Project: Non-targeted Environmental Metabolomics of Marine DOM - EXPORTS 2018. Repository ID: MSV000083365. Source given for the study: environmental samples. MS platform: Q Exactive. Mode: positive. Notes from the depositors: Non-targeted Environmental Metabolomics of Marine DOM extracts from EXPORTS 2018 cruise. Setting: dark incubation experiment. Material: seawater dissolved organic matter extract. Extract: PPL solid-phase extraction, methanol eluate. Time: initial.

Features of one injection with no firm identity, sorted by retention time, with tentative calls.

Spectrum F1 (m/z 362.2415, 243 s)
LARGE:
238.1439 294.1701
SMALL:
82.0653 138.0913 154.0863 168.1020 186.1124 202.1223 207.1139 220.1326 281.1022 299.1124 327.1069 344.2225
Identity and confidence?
Fragments with one fitting formula: 168.1020 C9H14NO2+, 154.0863 C8H12NO2+, 138.0913 C8H12NO+, 82.0653 C5H8N+.

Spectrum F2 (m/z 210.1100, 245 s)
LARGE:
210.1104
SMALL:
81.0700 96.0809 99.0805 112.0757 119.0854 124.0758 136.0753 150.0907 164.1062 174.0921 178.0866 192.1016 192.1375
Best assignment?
Tentative composition C9H17NNaO3+.
Assigned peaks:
- 210.1104 C9H17NNaO3+ (precursor)
- 150.0907 C9H12NO+ loss of H5NaO2
- 136.0753 C8H10NO+ loss of CH7NaO2
- 124.0758 C7H10NO+ loss of C2H7NaO2
- 119.0854 C9H11+ loss of H6NNaO3
- 112.0757 C6H10NO+ loss of C3H7NaO2
- 99.0805 C6H11O+
- 96.0809 C6H10N+
- 81.0700 C6H9+

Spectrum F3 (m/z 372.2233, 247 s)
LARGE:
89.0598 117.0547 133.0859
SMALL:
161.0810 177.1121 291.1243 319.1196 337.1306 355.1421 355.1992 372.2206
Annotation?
[M+NH4]+ of C15H30O9; a weak lead is COC(=O)COCCOCCOCCOCCOCCOCCO or something close to it. Class: Carboxylic acids and derivatives.
Structure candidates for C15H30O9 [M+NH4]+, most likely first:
- 0.17 COC(=O)COCCOCCOCCOCCOCCOCCO
- 0.04 O=C(O)CCOCCOCCOCCOCCOCCOCCO
- 0.79 not listed
Assigned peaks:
- 372.2206 C15H34NO9+ (precursor)
- 177.1121 C8H17O4+
- 161.0810 C7H13O4+
- 133.0859 C6H13O3+
- 117.0547 C5H9O3+
- 89.0598 C4H9O2+

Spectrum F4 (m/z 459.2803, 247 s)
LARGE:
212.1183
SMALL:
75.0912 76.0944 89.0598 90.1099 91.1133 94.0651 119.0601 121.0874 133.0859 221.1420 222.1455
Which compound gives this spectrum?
Tentative composition C20H43O11+. May be an in-source fragment.

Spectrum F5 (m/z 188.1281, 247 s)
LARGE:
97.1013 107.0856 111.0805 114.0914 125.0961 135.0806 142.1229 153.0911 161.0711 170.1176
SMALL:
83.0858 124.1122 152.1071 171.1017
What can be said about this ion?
Tentatively 9-amino-9-oxononanoic acid, NC(=O)CCCCCCCC(=O)O (C9H17NO3, [M+H]+). Class: Fatty Acyls.
Structure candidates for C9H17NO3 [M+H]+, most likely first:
- 0.51 9-amino-9-oxononanoic acid, NC(=O)CCCCCCCC(=O)O
- 0.07 8-amino-7-oxononanoic acid, CC(N)C(=O)CCCCCC(=O)O
- 0.05 8-amino-2-methyl-8-oxooctanoic acid, CC(CCCCCC(N)=O)C(=O)O
- 0.37 not listed
Assigned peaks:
- 171.1017 C9H15O3+ loss of NH3
- 170.1176 C9H16NO2+ loss of H2O
- 153.0911 C9H13O2+ loss of H2O + NH3
- 152.1071 C9H14NO+ loss of 2 H2O
- 142.1229 C8H16NO+ loss of CH2O2
- 135.0806 C9H11O+ loss of 2 H2O + NH3
- 125.0961 C8H13O+ loss of CH5NO2
- 124.1122 C8H14N+ loss of CH2O2 + H2O
- 114.0914 C6H12NO+ loss of C3H6O2
- 111.0805 C7H11O+ loss of C2H7NO2
- 107.0856 C8H11+ loss of CH7NO3
- 97.1013 C7H13+ loss of C2H5NO3
- 83.0858 C6H11+

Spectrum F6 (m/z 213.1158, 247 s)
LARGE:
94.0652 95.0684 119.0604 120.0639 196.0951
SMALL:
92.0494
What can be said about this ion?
Fragments with one fitting formula: 94.0652 C6H8N+.

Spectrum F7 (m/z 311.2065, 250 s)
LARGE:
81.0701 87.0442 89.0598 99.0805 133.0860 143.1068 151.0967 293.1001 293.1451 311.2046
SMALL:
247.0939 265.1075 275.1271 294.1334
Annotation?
Fragments with one fitting formula: 151.0967 C6H15O4+, 133.0860 C6H13O3+, 99.0805 C6H11O+, 89.0598 C4H9O2+, 87.0442 C4H7O2+, 81.0701 C6H9+.

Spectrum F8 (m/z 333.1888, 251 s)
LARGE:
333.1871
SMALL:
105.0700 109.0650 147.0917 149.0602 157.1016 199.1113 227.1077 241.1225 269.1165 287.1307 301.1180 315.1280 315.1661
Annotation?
The ion is C14H30NaO7+. Another ion of the same compound would help confirm this.

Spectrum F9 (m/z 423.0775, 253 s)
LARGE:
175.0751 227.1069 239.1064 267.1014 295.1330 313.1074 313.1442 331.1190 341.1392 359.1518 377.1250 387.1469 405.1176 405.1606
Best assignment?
No annotation.

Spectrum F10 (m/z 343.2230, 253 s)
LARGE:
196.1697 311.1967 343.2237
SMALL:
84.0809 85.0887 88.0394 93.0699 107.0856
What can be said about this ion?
Tentative composition C17H31N2O5+. This scan alone may not settle the call.
Assigned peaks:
- 343.2237 C17H31N2O5+ (precursor)
- 311.1967 C16H27N2O4+ loss of CH4O
- 196.1697 C12H22NO+
- 88.0394 C3H6NO2+

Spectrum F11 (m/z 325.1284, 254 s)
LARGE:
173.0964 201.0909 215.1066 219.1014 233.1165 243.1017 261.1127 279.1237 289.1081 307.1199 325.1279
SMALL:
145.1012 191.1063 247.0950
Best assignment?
C16H21O7+; most likely C16H20O7 as [M+H]+. No structure assigned.
Assigned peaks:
- 325.1279 C16H21O7+ (precursor)
- 289.1081 C16H17O5+ loss of 2 H2O
- 279.1237 C15H19O5+ loss of CH2O2
- 261.1127 C15H17O4+ loss of CH2O2 + H2O
- 243.1017 C15H15O3+ loss of CH6O4
- 233.1165 C14H17O3+ loss of C2H4O4
- 219.1014 C13H15O3+
- 215.1066 C14H15O2+
- 201.0909 C13H13O2+
- 191.1063 C12H15O2+
- 173.0964 C12H13O+
- 145.1012 C11H13+

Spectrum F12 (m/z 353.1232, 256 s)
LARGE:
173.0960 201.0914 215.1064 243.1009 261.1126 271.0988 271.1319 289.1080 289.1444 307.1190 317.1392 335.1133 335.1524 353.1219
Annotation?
C17H21O8+; most likely C17H20O8 as [M+H]+. No structure assigned.
Assigned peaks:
- 353.1219 C17H21O8+ (precursor)
- 335.1133 C17H19O7+ loss of H2O
- 289.1080 C16H17O5+ loss of CH2O2 + H2O
- 261.1126 C15H17O4+ loss of C2H4O4
- 243.1009 C15H15O3+
- 215.1064 C14H15O2+
- 201.0914 C13H13O2+
- 173.0960 C12H13O+

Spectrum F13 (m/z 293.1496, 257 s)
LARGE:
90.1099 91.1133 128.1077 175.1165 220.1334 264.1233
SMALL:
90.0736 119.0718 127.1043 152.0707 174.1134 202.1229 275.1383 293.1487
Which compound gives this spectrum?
The ion is C15H21N2O4+. This scan alone may not settle the call.

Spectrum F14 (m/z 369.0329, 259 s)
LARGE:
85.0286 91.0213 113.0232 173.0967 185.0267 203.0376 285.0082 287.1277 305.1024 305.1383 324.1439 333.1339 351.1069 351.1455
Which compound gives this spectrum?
Fragments with one fitting formula: 113.0232 C5H5O3+, 85.0286 C4H5O2+.

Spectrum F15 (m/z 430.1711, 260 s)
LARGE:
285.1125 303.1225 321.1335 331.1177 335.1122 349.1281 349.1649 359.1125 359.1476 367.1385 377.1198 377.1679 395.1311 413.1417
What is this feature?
The ion is C19H28NO10+.
Assigned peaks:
- 377.1679 C16H27NO9+•
- 367.1385 C18H23O8+ loss of CH5NO2
- 359.1125 C19H19O7+ loss of H9NO3
- 349.1281 C18H21O7+ loss of CH7NO3
- 335.1122 C17H19O7+ loss of C2H9NO3
- 331.1177 C18H19O6+ loss of CH9NO4
- 321.1335 C17H21O6+
- 303.1225 C17H19O5+
- 285.1125 C17H17O4+

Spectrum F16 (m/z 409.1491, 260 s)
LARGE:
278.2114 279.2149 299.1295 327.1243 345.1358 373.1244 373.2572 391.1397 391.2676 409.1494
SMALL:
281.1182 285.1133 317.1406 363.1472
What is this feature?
The ion is C20H25O9+. This scan alone may not settle the call.

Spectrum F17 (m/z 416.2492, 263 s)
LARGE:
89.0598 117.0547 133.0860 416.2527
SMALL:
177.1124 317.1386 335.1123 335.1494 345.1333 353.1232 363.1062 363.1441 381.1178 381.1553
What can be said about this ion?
[M+NH4]+ of C17H34O10; a weak lead is COC(=O)COCCOCCOCCOCCOCCOCCOCCO or something close to it. Class: Carboxylic acids and derivatives.
Structure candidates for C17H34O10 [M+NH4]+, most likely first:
- 0.38 COC(=O)COCCOCCOCCOCCOCCOCCOCCO
- 0.62 not listed
Assigned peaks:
- 416.2527 C17H38NO10+ (precursor)
- 177.1124 C8H17O4+
- 133.0860 C6H13O3+
- 117.0547 C5H9O3+
- 89.0598 C4H9O2+

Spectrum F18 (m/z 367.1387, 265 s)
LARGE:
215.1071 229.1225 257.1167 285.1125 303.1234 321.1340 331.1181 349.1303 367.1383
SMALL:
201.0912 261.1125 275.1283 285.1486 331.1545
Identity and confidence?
C18H23O8+; most likely C18H22O8 as [M+H]+. No structure assigned.
Assigned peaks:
- 367.1383 C18H23O8+ (precursor)
- 331.1181 C18H19O6+ loss of 2 H2O
- 321.1340 C17H21O6+ loss of CH2O2
- 303.1234 C17H19O5+ loss of CH2O2 + H2O
- 285.1125 C17H17O4+ loss of CH6O4
- 275.1283 C16H19O4+ loss of C2H4O4
- 261.1125 C15H17O4+
- 257.1167 C16H17O3+
- 229.1225 C15H17O2+
- 215.1071 C14H15O2+
- 201.0912 C13H13O2+

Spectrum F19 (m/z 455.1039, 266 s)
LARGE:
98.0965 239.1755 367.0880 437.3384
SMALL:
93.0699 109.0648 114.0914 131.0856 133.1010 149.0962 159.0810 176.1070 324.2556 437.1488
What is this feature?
Fragments with one fitting formula: 149.0962 C10H13O+, 133.1010 C10H13+, 131.0856 C10H11+, 114.0914 C6H12NO+, 98.0965 C6H12N+, 93.0699 C7H9+. Formula candidates: C20H24ClN2O6S+, score 0.22.

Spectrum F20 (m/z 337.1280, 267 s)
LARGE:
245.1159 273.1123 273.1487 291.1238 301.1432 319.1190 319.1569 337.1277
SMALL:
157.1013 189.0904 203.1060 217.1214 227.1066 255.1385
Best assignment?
The ion is C17H21O7+.
Assigned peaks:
- 337.1277 C17H21O7+ (precursor)
- 291.1238 C16H19O5+ loss of CH2O2
- 273.1123 C16H17O4+ loss of CH2O2 + H2O
- 227.1066 C15H15O2+
- 203.1060 C13H15O2+
- 189.0904 C12H13O2+
- 157.1013 C12H13+

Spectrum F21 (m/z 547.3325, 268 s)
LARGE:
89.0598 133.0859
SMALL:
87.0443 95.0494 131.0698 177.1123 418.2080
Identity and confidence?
[M+H]+ of C24H50O13, probably dodecaethylene glycol, OCCOCCOCCOCCOCCOCCOCCOCCOCCOCCOCCOCCO. Class: Organooxygen compounds.
Structure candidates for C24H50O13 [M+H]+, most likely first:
- 0.84 dodecaethylene glycol, OCCOCCOCCOCCOCCOCCOCCOCCOCCOCCOCCOCCO
- 0.16 not listed
Assigned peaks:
- 177.1123 C8H17O4+ (*CCOCCOCCOCCO)
- 133.0859 C6H13O3+ (*CCOCCOCCO)
- 89.0598 C4H9O2+ (*CCOCCO)
- 87.0443 C4H7O2+

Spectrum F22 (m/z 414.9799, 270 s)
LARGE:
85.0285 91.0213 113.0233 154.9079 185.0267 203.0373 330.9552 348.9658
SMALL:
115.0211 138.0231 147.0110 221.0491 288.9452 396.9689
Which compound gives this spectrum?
Precursor loses H2O to 396.9689. Fragments with one fitting formula: 113.0233 C5H5O3+, 85.0285 C4H5O2+.

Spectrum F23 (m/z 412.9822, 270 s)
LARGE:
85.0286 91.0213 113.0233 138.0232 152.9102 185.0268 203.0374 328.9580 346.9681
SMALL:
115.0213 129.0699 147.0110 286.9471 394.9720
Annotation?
Reads as metal adduct ion.

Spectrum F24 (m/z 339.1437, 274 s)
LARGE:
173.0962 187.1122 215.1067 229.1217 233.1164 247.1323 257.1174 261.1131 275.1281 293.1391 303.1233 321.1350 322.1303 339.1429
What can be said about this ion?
C17H23O7+; most likely C17H22O7 as [M+H]+. No structure assigned.
Assigned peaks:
- 339.1429 C17H23O7+ (precursor)
- 303.1233 C17H19O5+ loss of 2 H2O
- 293.1391 C16H21O5+ loss of CH2O2
- 275.1281 C16H19O4+ loss of CH2O2 + H2O
- 261.1131 C15H17O4+ loss of C2H6O3
- 257.1174 C16H17O3+ loss of CH6O4
- 247.1323 C15H19O3+ loss of C2H4O4
- 233.1164 C14H17O3+
- 229.1217 C15H17O2+
- 215.1067 C14H15O2+
- 187.1122 C13H15O+
- 173.0962 C12H13O+

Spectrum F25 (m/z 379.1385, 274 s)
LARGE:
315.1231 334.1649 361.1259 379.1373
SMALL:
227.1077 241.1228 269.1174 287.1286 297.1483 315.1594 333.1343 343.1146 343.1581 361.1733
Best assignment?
The ion is C19H23O8+.
Assigned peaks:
- 379.1373 C19H23O8+ (precursor)
- 333.1343 C18H21O6+ loss of CH2O2
- 315.1231 C18H19O5+ loss of CH2O2 + H2O
- 287.1286 C17H19O4+ loss of C2H4O4
- 269.1174 C17H17O3+
- 241.1228 C16H17O2+
- 227.1077 C15H15O2+

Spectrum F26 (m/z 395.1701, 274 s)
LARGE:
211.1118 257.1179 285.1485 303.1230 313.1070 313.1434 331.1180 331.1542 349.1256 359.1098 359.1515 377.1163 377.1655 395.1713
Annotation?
C20H27O8+; most likely C20H26O8 as [M+H]+. No structure assigned.
Assigned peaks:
- 395.1713 C20H27O8+ (precursor)
- 331.1542 C19H23O5+ loss of CH2O2 + H2O
- 331.1180 C18H19O6+ loss of C2H8O2
- 313.1434 C19H21O4+ loss of CH6O4
- 313.1070 C18H17O5+ loss of C2H10O3
- 303.1230 C17H19O5+ loss of C3H8O3
- 285.1485 C18H21O3+
- 257.1179 C16H17O3+
- 211.1118 C15H15O+

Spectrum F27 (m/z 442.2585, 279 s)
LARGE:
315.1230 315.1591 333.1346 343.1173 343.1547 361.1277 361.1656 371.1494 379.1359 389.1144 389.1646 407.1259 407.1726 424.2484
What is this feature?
Precursor loses H2O to 424.2484.

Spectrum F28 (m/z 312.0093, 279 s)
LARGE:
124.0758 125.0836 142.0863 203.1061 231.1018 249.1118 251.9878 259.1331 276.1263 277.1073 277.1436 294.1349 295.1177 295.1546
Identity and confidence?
Precursor loses C2H4O2 to 251.9878.

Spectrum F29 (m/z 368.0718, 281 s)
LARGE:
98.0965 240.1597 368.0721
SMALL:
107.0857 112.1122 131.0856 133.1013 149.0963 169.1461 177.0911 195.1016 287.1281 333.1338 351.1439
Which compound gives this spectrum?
Fragments with one fitting formula: 149.0963 C10H13O+, 131.0856 C10H11+, 107.0857 C8H11+, 98.0965 C6H12N+.
